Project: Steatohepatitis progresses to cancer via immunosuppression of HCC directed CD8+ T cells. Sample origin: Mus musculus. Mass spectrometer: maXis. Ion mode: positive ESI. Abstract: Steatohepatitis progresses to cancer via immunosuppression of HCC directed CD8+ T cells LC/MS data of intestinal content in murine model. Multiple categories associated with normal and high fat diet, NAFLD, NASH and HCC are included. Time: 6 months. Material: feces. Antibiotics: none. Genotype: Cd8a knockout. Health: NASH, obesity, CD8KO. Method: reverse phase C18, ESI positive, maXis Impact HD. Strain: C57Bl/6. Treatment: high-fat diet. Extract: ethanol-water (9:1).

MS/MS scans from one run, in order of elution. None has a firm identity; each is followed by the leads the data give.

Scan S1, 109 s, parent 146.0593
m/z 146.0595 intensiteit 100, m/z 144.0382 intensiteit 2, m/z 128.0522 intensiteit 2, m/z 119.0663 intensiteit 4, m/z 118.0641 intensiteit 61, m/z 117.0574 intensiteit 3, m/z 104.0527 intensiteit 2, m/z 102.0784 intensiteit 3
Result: Ion formula probably C9H8NO+. This scan alone may not settle the call. Estimated probability 0.82.
Peak formulas, by exact mass: 118.0641 C8H8N+ (CO lost); 146.0595 precursor

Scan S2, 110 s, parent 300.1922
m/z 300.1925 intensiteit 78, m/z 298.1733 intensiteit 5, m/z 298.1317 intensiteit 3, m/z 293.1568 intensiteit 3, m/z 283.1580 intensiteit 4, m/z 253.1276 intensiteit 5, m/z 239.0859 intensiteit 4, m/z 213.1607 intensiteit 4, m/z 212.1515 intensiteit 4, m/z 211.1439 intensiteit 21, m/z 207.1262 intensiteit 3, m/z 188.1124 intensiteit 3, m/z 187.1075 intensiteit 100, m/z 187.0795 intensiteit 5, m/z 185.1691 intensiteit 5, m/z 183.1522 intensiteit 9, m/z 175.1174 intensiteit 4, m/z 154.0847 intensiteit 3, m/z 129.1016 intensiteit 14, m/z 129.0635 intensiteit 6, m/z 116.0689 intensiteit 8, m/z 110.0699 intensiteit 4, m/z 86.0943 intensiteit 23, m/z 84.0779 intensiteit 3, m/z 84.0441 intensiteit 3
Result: Tentatively Ala-Pro-Ile, CCC(C)C(NC(=O)C1CCCN1C(=O)C(C)N)C(=O)O or a related isomer (C14H25N3O4, [M+H]+). This scan alone may not settle the call. Estimated probability 0.52.
Peak formulas, by exact mass: 129.1016 C6H13N2O+; 187.1075 C8H15N2O3+; 211.1439 C11H19N2O2+ (C3H7NO2 lost); 300.1925 precursor
Ranked candidates for C14H25N3O4 [M+H]+: Ala-Pro-Ile, CCC(C)C(NC(=O)C1CCCN1C(=O)C(C)N)C(=O)O (0.35); Ala-Pro-Leu, CC(C)CC(NC(=O)C1CCCN1C(=O)C(C)N)C(=O)O (0.16); none of these (0.49)

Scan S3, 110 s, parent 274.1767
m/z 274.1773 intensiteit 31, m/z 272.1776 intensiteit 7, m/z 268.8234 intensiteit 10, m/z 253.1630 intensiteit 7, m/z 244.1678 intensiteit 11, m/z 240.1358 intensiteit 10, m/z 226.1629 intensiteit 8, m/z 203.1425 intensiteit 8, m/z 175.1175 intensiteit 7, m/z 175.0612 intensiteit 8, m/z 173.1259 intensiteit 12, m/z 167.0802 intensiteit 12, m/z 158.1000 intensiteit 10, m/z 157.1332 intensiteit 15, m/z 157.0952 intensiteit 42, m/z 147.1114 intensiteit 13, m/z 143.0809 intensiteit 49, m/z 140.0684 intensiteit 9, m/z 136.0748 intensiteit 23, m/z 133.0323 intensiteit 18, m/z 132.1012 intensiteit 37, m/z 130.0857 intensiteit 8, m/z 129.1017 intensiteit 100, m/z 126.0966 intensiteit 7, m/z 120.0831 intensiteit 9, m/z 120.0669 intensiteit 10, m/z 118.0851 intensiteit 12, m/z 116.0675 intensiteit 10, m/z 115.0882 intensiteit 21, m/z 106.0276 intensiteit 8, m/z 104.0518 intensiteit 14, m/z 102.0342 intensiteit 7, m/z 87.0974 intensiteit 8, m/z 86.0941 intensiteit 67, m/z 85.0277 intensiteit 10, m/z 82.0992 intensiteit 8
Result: Likely formula C12H23N3O4 ([M+H]+, ion C12H24N3O4+). This scan alone may not settle the call. Estimated probability 0.89.
Peak formulas, by exact mass: 85.0277 C4H5O2+; 102.0342 C7H4N+; 106.0276 C6H4NO+; 118.0851 C5H12NO2+; 129.1017 C6H13N2O+; 130.0857 C6H12NO2+; 132.1012 C6H14NO2+; 136.0748 C8H10NO+; 143.0809 C6H11N2O2+; 147.1114 C6H15N2O2+; 157.1332 C8H17N2O+; 274.1773 precursor
Ranked candidates for C12H23N3O4 [M+H]+: Ala-Ala-Leu, CC(C)CC(NC(=O)C(C)NC(=O)C(C)N)C(=O)O (0.31); Ala-Ala-Ile, CCC(C)C(NC(=O)C(C)NC(=O)C(C)N)C(=O)O (0.06); none of these (0.63)

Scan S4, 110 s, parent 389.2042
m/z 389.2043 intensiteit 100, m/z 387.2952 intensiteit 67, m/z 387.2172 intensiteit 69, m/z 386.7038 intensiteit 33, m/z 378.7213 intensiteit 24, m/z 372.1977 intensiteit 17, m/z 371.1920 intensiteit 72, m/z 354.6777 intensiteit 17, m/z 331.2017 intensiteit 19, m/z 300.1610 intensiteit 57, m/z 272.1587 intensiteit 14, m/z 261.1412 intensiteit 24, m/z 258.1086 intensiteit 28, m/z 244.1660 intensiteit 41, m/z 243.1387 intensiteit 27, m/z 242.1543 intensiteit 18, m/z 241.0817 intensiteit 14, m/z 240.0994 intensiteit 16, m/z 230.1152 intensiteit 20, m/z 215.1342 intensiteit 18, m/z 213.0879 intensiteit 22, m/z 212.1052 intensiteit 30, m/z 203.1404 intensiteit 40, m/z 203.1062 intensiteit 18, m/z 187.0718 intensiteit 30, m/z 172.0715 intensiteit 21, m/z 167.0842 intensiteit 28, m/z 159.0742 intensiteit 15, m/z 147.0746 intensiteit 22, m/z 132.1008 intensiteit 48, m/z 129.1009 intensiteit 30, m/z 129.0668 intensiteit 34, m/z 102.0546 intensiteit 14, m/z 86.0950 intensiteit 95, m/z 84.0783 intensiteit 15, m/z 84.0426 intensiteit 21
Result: Likely formula C16H28N4O7 ([M+H]+, ion C16H29N4O7+). Estimated probability 0.72.
Peak formulas, by exact mass: 86.0950 C5H12N+; 102.0546 C4H8NO2+; 129.1009 C6H13N2O+; 132.1008 C6H14NO2+; 167.0842 C13H11+; 172.0715 C6H10N3O3+; 187.0718 C7H11N2O4+; 203.1062 C13H15O2+; 203.1404 C12H17N3+•; 212.1052 C14H14NO+; 213.0879 C12H11N3O+•; 230.1152 C14H16NO2+; 241.0817 C10H13N2O5+; 272.1587 C12H22N3O4+; 371.1920 C16H27N4O6+ (H2O lost); 389.2043 precursor

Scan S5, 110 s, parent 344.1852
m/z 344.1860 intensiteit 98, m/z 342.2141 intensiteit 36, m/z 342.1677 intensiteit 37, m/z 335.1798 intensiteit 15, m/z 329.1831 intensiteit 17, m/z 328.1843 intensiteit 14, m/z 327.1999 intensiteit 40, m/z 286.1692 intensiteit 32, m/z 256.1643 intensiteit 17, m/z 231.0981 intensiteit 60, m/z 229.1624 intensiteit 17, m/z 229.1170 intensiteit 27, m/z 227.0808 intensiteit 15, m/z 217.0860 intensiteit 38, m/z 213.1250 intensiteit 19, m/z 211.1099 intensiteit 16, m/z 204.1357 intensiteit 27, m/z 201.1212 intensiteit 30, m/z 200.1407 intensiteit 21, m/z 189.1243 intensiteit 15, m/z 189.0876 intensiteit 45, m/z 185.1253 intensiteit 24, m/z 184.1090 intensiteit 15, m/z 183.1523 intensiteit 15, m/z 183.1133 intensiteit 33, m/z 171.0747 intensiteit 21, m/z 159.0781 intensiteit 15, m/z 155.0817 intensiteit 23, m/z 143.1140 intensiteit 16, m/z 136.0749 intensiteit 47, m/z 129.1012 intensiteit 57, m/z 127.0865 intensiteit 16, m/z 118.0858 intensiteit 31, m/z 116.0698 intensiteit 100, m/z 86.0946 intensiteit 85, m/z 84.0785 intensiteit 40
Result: Small ions: 127.0865 C6H11N2O+, 118.0858 C5H12NO2+, 116.0698 C5H10NO2+.

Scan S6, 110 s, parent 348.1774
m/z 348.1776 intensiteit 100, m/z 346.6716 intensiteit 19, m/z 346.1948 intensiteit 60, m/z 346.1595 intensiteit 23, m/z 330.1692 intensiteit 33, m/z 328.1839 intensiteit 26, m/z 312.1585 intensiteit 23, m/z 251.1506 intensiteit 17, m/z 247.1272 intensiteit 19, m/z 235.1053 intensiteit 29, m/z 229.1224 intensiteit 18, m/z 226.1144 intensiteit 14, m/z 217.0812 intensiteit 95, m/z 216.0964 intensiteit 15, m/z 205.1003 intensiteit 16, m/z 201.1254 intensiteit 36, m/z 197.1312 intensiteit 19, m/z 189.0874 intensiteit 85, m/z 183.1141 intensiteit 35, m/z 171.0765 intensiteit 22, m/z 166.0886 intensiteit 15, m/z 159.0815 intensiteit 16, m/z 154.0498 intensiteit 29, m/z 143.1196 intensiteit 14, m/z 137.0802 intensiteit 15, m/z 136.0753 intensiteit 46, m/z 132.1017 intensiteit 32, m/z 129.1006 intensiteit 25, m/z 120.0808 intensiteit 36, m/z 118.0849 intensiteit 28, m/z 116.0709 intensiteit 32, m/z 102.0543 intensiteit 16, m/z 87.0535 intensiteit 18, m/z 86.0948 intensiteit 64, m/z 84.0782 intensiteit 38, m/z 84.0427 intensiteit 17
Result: Likely formula C14H25N3O7 ([M+H]+, ion C14H26N3O7+). This scan alone may not settle the call. Estimated probability 0.90.
Peak formulas, by exact mass: 102.0543 C4H8NO2+; 116.0709 C5H10NO2+; 118.0849 C5H12NO2+; 120.0808 C8H10N+; 132.1017 C6H14NO2+; 136.0753 C8H10NO+; 154.0498 C7H8NO3+; 171.0765 C7H11N2O3+; 189.0874 C7H13N2O4+; 201.1254 C12H15N3+•; 216.0964 C8H14N3O4+; 217.0812 C8H13N2O5+; 235.1053 C12H15N2O3+; 247.1272 C10H19N2O5+; 348.1776 precursor

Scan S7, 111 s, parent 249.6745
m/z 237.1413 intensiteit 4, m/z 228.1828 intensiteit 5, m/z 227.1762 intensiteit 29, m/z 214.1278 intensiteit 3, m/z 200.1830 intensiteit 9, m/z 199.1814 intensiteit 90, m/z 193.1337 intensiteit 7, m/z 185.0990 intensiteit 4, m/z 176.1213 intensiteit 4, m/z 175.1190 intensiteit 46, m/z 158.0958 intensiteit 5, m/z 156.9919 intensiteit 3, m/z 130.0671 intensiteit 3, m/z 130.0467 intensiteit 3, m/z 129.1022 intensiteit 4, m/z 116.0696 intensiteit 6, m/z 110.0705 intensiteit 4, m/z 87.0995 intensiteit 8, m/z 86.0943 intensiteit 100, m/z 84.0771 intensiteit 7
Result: Unknown.

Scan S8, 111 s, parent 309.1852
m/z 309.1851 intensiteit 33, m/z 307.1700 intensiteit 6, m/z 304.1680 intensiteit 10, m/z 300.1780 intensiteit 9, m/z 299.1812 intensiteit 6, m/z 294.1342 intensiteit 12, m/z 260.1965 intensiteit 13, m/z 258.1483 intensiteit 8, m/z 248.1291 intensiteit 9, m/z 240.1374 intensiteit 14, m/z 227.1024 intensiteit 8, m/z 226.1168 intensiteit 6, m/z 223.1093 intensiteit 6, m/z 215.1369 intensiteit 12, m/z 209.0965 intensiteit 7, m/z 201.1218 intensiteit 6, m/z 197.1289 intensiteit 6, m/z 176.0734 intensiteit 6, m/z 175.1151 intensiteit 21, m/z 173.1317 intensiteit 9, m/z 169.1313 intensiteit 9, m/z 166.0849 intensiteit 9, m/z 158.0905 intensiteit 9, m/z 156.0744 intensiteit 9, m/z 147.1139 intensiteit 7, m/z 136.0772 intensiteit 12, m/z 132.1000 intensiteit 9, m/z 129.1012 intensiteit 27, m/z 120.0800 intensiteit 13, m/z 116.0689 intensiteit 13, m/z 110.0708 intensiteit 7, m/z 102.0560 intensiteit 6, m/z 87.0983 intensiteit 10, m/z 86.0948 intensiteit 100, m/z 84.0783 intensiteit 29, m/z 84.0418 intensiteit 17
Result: Small ions: 173.1317 C13H17+, 120.0800 C8H10N+.

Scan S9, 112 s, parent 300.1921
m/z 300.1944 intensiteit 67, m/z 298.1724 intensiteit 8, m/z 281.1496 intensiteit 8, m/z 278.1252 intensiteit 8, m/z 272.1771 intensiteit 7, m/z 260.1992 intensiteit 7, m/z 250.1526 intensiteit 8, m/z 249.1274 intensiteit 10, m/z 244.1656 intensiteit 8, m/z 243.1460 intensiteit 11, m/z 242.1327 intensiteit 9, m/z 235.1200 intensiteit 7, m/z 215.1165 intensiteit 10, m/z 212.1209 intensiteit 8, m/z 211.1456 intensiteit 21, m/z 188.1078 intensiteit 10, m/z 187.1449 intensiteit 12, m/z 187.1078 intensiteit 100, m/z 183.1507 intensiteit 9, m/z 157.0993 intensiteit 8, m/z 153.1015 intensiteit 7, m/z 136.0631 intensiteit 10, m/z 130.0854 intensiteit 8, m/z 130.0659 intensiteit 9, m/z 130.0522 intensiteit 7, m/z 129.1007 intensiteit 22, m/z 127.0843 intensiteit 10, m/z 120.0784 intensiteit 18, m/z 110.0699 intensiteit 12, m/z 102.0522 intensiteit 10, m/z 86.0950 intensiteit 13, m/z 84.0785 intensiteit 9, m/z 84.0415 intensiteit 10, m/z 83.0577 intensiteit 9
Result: Tentative formulas, best first: C14H26N3O4+ (score 0.09, explains 43%).

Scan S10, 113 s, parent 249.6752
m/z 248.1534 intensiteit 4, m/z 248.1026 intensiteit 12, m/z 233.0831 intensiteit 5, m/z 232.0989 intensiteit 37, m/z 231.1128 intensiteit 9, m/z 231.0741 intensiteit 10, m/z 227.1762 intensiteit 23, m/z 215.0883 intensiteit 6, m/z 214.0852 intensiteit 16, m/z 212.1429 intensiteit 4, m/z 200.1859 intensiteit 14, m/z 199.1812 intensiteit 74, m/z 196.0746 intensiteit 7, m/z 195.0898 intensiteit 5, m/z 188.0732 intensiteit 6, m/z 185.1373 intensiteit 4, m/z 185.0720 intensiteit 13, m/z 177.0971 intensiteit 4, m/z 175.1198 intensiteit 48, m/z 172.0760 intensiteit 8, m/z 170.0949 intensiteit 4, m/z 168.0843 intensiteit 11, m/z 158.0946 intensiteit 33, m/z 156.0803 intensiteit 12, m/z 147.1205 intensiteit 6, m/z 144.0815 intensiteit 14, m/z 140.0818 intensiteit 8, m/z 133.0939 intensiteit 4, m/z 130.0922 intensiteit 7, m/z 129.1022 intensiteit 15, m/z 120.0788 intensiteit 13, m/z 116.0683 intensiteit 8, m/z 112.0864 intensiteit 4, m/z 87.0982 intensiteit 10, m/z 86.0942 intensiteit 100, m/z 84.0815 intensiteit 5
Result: Not annotated.

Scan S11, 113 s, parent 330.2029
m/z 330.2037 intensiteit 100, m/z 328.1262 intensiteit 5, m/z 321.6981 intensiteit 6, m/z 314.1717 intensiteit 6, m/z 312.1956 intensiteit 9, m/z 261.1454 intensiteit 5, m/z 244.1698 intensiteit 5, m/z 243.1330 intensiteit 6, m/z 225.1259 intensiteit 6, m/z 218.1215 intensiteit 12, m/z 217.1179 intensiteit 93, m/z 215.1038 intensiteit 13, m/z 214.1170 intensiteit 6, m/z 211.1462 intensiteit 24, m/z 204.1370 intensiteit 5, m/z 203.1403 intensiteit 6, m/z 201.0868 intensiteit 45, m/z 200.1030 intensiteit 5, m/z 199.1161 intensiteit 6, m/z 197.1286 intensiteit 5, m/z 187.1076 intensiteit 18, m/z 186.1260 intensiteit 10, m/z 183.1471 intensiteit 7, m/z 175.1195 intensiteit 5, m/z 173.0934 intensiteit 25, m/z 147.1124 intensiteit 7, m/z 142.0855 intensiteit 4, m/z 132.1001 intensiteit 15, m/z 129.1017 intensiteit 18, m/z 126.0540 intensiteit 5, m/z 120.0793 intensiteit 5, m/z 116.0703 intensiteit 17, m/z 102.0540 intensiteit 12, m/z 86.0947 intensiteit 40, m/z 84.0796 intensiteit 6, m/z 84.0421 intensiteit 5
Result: Small ions: 116.0703 C5H10NO2+, 102.0540 C4H8NO2+, 84.0796 C5H10N+.

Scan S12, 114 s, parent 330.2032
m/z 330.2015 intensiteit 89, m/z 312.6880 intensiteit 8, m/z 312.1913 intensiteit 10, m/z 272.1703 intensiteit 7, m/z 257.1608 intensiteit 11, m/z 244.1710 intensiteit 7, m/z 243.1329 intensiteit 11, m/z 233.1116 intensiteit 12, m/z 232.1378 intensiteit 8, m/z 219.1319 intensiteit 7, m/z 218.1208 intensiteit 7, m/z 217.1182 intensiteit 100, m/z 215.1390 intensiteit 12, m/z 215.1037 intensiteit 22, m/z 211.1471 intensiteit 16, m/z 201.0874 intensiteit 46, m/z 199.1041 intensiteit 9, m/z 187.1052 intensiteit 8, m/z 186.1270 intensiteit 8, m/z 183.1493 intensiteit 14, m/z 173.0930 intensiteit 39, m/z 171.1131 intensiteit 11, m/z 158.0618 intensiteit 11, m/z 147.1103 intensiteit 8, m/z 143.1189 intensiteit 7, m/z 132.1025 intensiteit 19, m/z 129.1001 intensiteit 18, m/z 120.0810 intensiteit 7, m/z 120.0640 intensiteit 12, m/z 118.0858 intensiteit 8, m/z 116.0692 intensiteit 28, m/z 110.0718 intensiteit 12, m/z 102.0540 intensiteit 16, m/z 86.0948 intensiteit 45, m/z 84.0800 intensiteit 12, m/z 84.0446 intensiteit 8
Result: Likely formula C15H27N3O5 ([M+H]+, ion C15H28N3O5+). Estimated probability 0.88.
Peak formulas, by exact mass: 84.0446 C4H6NO+; 84.0800 C5H10N+; 102.0540 C4H8NO2+; 116.0692 C5H10NO2+; 118.0858 C5H12NO2+; 120.0640 C4H10NO3+; 120.0810 C8H10N+; 132.1025 C6H14NO2+; 171.1131 C8H15N2O2+; 173.0930 C10H11N3+•; 183.1493 C10H19N2O+; 186.1270 C13H16N+; 201.0874 C8H13N2O4+; 215.1037 C12H13N3O+•; 215.1390 C10H19N2O3+; 217.1182 C9H17N2O4+; 219.1319 C9H19N2O4+; 233.1116 C9H17N2O5+ (C6H11N lost); 243.1329 C11H19N2O4+ (C4H9NO lost); 312.1913 C15H26N3O4+ (H2O lost); 330.2015 precursor

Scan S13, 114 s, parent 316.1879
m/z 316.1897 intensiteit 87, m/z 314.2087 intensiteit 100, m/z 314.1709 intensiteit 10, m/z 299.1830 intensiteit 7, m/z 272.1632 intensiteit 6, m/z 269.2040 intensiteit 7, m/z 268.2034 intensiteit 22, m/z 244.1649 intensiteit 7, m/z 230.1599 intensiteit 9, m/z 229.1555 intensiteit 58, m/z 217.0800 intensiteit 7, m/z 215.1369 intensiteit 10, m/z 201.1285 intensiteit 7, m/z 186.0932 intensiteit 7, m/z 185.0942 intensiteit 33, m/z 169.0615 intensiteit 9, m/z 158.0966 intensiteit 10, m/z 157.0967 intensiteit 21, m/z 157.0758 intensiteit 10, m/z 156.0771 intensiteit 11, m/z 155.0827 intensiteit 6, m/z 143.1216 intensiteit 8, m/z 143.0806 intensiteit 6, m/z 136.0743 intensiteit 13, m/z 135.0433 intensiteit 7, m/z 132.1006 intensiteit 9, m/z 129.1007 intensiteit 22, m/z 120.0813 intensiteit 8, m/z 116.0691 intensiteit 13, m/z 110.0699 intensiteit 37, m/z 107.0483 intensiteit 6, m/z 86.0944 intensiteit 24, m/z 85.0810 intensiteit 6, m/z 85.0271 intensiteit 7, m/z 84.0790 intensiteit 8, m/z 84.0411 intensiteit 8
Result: Small ions: 143.0806 C6H11N2O2+, 120.0813 C8H10N+, 116.0691 C5H10NO2+.

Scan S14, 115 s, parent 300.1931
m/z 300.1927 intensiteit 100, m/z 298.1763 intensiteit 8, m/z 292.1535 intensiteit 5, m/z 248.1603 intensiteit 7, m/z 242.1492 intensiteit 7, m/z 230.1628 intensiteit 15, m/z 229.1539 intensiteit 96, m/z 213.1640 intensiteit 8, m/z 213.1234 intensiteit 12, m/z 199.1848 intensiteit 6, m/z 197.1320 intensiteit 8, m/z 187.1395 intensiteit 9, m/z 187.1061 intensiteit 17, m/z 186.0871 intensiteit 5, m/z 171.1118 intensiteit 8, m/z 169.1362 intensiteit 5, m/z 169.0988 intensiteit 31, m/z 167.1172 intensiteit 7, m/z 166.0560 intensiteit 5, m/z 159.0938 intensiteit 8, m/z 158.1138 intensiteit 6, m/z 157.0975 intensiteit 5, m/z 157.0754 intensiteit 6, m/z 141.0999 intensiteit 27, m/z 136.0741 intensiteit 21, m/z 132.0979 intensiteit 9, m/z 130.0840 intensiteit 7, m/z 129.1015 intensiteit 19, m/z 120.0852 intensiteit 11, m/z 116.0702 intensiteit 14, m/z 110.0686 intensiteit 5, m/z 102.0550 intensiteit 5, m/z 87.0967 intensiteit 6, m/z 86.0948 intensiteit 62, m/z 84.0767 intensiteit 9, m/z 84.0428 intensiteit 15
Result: Likely formula C14H25N3O4 ([M+H]+, ion C14H26N3O4+). This scan alone may not settle the call. Estimated probability 0.72.
Peak formulas, by exact mass: 102.0550 C4H8NO2+; 116.0702 C5H10NO2+; 129.1015 C6H13N2O+; 136.0741 C8H10NO+; 157.0754 C10H9N2+; 157.0975 C7H13N2O2+; 167.1172 C9H15N2O+; 171.1118 C8H15N2O2+; 186.0871 C7H12N3O3+; 187.1061 C8H15N2O3+; 213.1234 C10H17N2O3+ (C4H9NO lost); 229.1539 C11H21N2O3+ (C3H5NO lost); 242.1492 C11H20N3O3+ (C3H6O lost); 248.1603 C10H22N3O4+ (C4H4 lost); 300.1927 precursor
Ranked candidates for C14H25N3O4 [M+H]+: Ala-Pro-Ile, CCC(C)C(NC(=O)C1CCCN1C(=O)C(C)N)C(=O)O (0.25); Ala-Pro-Leu, CC(C)CC(NC(=O)C1CCCN1C(=O)C(C)N)C(=O)O (0.11); Pro-Ala-Ile, CCC(C)C(NC(=O)C(C)NC(=O)C1CCCN1)C(=O)O (0.05); none of these (0.59)

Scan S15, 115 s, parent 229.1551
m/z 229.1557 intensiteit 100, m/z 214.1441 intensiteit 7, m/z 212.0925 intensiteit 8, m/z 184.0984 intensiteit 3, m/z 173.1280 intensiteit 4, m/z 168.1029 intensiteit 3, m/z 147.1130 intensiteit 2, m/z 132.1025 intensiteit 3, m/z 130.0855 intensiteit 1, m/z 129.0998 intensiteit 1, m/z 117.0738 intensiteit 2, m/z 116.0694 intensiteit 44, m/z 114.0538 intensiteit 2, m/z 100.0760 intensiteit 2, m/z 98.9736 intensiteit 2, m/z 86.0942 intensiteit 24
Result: Small ions: 132.1025 C6H14NO2+, 116.0694 C5H10NO2+.
